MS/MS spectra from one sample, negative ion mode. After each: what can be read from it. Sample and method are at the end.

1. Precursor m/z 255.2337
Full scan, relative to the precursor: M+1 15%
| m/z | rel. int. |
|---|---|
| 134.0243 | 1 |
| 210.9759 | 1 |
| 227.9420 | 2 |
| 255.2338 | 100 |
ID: Tentative composition C16H31O2-. This scan alone may not settle the call. Retention 1.9 min. CE 40.

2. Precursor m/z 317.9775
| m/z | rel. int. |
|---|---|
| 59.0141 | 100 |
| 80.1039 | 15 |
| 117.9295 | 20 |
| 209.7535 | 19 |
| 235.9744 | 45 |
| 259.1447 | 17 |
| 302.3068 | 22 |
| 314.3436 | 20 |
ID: Reads as salt cluster ion (C6H11NO8PNaK-). Estimated probability 0.83. Retention 1.9 min. CE 40.

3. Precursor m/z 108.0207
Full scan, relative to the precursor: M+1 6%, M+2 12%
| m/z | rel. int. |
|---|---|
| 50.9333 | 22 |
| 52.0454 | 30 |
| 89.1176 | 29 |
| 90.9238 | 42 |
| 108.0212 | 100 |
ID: Composition C4H2N3O-; not identified further. Possibly formed in the source. Retention 1.9 min. CE 40.

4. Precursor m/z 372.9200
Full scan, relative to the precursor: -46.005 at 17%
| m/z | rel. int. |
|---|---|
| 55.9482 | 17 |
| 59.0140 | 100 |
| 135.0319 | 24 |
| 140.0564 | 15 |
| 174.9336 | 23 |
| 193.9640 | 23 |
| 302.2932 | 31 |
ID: No annotation. Retention 1.9 min. CE 40.

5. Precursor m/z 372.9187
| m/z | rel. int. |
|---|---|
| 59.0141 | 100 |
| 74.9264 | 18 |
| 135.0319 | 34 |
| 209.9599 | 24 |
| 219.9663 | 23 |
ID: No annotation. Retention 1.9 min. CE 40.

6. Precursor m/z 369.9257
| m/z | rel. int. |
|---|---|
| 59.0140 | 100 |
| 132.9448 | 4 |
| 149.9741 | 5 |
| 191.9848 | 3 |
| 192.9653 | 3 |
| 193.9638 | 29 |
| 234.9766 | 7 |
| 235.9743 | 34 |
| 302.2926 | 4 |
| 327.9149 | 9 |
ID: Reads as inorganic or metal-containing ion. Estimated probability 0.80. Retention 1.9 min. CE 40.

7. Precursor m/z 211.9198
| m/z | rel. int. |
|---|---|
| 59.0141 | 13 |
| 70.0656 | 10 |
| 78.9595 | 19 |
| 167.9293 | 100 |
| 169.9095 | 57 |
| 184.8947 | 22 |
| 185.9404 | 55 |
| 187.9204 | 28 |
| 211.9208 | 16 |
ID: Reads as inorganic or metal-containing ion. Estimated probability 0.80. Retention 1.9 min. CE 40.

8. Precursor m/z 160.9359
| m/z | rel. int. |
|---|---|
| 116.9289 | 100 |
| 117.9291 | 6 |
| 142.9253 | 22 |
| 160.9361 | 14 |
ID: Reads as inorganic or metal-containing ion. Estimated probability 0.80. Retention 2.0 min. CE 40.

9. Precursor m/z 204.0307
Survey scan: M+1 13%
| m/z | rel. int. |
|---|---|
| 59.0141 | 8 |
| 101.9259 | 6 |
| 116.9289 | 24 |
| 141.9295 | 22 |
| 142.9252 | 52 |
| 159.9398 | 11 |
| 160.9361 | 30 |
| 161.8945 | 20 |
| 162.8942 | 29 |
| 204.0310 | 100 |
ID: Reads as inorganic or metal-containing ion. Estimated probability 0.80. Retention 2.0 min. CE 40.

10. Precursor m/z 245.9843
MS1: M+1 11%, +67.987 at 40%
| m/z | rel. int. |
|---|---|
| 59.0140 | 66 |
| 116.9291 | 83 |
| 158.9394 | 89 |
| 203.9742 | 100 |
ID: Reads as inorganic or metal-containing ion. Estimated probability 0.80. Retention 2.0 min. CE 40.

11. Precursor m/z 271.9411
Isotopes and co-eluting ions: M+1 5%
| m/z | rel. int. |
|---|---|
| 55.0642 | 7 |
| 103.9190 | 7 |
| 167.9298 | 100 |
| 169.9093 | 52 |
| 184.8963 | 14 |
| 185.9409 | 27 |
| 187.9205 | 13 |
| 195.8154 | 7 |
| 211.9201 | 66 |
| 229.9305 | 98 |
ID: Reads as inorganic or metal-containing ion. Estimated probability 0.80. Retention 2.0 min. CE 40.

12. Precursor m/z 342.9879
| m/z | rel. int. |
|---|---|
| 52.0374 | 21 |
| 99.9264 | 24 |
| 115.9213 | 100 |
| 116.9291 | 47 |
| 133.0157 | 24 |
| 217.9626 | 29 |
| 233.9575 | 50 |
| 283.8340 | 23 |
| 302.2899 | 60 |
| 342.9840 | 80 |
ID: Reads as inorganic or metal-containing ion. Estimated probability 0.80. Retention 2.0 min. CE 40.

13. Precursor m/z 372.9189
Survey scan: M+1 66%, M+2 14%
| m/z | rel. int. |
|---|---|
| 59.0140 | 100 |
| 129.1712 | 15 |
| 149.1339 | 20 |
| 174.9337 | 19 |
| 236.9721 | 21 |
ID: Not annotated. Retention 2.1 min. CE 40.

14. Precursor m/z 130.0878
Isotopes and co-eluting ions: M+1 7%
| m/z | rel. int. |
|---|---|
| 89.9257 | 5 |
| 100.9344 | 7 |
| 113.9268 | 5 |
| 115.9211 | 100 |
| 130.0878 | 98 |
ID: Composition C6H12NO2-; not identified further. Much of the strong signal is not assigned to this ion. Retention 2.1 min. CE 40.

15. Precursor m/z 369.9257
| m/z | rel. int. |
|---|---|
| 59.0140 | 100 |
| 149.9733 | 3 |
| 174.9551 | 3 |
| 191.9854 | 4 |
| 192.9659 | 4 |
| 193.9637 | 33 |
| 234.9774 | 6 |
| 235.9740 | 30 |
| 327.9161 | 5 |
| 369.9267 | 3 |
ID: Reads as inorganic or metal-containing ion. Estimated probability 0.80. Retention 2.1 min. CE 40.

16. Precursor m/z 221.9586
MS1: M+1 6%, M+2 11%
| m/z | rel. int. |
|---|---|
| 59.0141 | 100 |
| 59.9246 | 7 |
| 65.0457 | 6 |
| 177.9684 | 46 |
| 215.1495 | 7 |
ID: Losses from the precursor: CO2 to 177.9684. Retention 2.1 min. CE 40.

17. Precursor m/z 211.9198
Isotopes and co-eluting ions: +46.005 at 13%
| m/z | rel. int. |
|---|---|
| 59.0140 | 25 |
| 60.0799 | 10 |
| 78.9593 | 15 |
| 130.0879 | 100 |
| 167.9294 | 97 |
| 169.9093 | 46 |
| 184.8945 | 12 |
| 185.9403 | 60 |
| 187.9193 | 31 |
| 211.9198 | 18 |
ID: Reads as inorganic or metal-containing ion. Estimated probability 0.80. Retention 2.1 min. CE 40.

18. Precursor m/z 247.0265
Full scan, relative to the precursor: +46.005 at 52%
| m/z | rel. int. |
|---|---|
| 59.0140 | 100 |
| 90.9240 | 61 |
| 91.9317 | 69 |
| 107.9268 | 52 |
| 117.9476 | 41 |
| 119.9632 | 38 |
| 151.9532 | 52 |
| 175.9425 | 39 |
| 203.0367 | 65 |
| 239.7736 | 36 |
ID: Reads as inorganic or metal-containing ion. Estimated probability 0.80. Retention 2.1 min. CE 40.

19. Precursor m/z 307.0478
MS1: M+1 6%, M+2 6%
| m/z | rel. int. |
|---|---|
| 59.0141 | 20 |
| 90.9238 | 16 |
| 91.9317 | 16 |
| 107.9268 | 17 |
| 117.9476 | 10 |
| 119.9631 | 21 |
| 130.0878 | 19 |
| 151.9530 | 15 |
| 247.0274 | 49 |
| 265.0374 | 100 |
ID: Losses from the precursor: C2H2O to 265.0374, C2H4O2 to 247.0274. Tentative composition C14H11O8-. Much of the strong signal is not assigned to this ion. Retention 2.1 min. CE 40.

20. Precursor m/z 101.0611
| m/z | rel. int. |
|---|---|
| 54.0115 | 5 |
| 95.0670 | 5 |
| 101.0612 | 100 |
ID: Composition C5H9O2-; not identified further. This scan alone may not settle the call. The spectrum may be mixed. Retention 2.1 min. CE 40.

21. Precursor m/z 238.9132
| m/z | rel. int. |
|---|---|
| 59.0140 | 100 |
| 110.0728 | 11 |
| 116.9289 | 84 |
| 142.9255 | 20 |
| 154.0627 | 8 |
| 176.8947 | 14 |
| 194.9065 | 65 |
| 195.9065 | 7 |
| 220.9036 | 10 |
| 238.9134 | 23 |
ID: Reads as inorganic or metal-containing ion. Estimated probability 0.80. The spectrum may be mixed. Retention 2.1 min. CE 40.

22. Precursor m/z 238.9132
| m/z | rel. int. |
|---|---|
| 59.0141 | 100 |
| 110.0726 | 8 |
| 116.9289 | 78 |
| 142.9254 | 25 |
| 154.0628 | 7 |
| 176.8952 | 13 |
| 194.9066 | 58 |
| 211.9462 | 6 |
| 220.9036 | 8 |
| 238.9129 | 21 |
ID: Reads as inorganic or metal-containing ion. Estimated probability 0.80. The spectrum may be mixed. Retention 2.1 min. CE 40.

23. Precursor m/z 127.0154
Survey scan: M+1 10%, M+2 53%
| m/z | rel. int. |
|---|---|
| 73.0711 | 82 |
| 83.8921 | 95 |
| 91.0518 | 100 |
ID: Tentative composition C4H3N2O3-. Much of the strong signal is not assigned to this ion. Retention 2.1 min. CE 40.

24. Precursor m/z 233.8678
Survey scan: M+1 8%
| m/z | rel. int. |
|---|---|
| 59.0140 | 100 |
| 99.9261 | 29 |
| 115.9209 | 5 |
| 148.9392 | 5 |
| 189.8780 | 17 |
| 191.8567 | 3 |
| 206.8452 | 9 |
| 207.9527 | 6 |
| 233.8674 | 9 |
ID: Reads as inorganic or metal-containing ion. Estimated probability 0.80. Retention 2.2 min. CE 40.

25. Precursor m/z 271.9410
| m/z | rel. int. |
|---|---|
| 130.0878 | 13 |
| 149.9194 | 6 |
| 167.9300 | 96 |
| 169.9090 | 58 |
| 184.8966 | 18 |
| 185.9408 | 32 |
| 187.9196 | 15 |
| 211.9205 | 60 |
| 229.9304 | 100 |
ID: Reads as inorganic or metal-containing ion. Estimated probability 0.80. Retention 2.2 min. CE 40.

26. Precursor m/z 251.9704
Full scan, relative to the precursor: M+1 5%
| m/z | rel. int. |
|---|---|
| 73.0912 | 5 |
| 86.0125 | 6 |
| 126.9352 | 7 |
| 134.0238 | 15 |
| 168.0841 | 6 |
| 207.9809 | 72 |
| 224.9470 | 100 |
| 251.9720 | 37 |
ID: Reads as inorganic or metal-containing ion. Estimated probability 0.80. Retention 2.2 min. CE 40.

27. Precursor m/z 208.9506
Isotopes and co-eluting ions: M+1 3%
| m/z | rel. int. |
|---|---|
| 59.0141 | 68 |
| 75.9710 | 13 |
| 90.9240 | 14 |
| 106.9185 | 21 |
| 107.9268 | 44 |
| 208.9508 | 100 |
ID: Reads as inorganic or metal-containing ion. This scan alone may not settle the call. Estimated probability 0.78. Retention 2.2 min. CE 40.

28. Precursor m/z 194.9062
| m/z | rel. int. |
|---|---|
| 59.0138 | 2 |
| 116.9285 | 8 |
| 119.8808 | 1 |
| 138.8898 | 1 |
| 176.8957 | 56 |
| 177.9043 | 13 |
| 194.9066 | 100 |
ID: Reads as inorganic or metal-containing ion. Estimated probability 0.80. Retention 2.2 min. CE 40.

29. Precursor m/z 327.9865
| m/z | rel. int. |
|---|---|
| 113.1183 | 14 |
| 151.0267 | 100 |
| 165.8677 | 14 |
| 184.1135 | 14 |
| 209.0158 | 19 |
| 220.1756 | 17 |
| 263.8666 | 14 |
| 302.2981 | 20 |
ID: No annotation. Retention 2.2 min. CE 40.

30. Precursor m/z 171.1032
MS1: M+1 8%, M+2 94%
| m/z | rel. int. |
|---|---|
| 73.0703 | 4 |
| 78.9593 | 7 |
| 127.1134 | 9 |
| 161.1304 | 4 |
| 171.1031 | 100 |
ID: Losses from the precursor: CO2 to 127.1134. Composition C9H15O3-; not identified further. Retention 2.2 min. CE 40.

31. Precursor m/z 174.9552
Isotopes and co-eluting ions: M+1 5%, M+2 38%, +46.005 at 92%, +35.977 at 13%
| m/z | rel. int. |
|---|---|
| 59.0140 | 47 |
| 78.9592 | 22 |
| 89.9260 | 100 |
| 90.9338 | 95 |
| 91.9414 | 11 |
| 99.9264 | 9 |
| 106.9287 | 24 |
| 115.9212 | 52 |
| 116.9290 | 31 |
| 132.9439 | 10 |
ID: Reads as inorganic or metal-containing ion. Estimated probability 0.80. Retention 2.2 min. CE 40.

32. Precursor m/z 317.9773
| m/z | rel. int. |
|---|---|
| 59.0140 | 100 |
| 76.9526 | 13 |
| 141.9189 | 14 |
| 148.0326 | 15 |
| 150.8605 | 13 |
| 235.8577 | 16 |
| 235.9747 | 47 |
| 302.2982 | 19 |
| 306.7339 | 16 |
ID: Reads as salt cluster ion (C6H11NO8PNaK-). Estimated probability 0.84. Retention 2.2 min. CE 40.

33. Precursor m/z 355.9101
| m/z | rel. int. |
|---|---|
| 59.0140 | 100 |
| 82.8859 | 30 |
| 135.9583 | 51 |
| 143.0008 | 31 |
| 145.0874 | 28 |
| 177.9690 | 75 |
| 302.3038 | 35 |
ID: Reads as inorganic or metal-containing ion. This scan alone may not settle the call. Estimated probability 0.78. Retention 2.2 min. CE 40.

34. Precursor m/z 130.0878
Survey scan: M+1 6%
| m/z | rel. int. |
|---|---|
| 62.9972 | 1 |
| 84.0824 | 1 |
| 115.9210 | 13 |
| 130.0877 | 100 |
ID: Composition C6H12NO2-; not identified further. Retention 2.2 min. CE 40.

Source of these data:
Organism or sample type: Mus musculus
Mass spectrometer: Thermo Q Exactive HF hybrid Orbitrap
Material: anterior cingulate cortex
Genotype: Shank3b knockout
Run details: chromatography: Reversed phase; Thermo Hypersil GOLD aQ (100 x 2.1mm,1.9um); treatment: KO; sample source: Anterior Cingulate Cortex
Data set: Metabolic analysis of Anterior Cingulate Cortex in two Autism Spectrum Disorder mouse models
